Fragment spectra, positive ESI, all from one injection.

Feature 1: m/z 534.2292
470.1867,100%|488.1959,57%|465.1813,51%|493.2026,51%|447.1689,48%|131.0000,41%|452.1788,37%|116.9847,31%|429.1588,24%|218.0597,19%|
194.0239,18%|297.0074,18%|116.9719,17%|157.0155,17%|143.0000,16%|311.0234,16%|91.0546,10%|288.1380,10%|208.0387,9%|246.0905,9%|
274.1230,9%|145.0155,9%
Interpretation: Low-mass fragments fit 91.0546 C7H7+. Elutes at 345 s.

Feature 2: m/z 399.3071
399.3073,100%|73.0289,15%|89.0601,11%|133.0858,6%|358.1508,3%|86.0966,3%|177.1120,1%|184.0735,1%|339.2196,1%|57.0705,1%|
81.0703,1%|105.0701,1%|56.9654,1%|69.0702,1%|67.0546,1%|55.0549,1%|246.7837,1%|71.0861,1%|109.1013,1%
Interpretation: Low-mass fragments fit 105.0701 C8H9+, 89.0601 C4H9O2+, 86.0966 C5H12N+, 81.0703 C6H9+, 73.0289 C3H5O2+, 69.0702 C5H9+, 67.0546 C5H7+, 57.0705 C4H9+. Commonly read as 89.0601 (polyethylene glycol unit), though other structures fit. Elutes at 351 s.

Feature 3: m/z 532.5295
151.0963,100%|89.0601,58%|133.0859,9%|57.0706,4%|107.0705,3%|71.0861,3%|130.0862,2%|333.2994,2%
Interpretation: Tentatively 2-[2-(2-hexacosoxyethoxy)ethoxy]ethanol, CCCCCCCCCCCCCCCCCCCCCCCCCCOCCOCCOCCO or a related isomer (C32H66O4, [M+NH4]+). Elutes at 274 s.
Assigned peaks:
  151.0963 C6H15O4+
  57.0706 C4H9+
Possible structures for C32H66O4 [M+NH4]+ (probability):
  2-[2-(2-hexacosoxyethoxy)ethoxy]ethanol, CCCCCCCCCCCCCCCCCCCCCCCCCCOCCOCCOCCO: 0.32
  1-[2-[2-(2-tridecoxyethoxy)ethoxy]ethoxy]tridecane, CCCCCCCCCCCCCOCCOCCOCCOCCCCCCCCCCCCC: 0.06
  not listed: 0.62

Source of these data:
Source: Mus musculus
MS platform: q-exactive plus
Study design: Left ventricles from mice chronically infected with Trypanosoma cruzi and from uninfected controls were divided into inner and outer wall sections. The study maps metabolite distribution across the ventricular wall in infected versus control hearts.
Run details: health: healthy control; material: left ventricle, inner wall; treatment: uninfected control
Title: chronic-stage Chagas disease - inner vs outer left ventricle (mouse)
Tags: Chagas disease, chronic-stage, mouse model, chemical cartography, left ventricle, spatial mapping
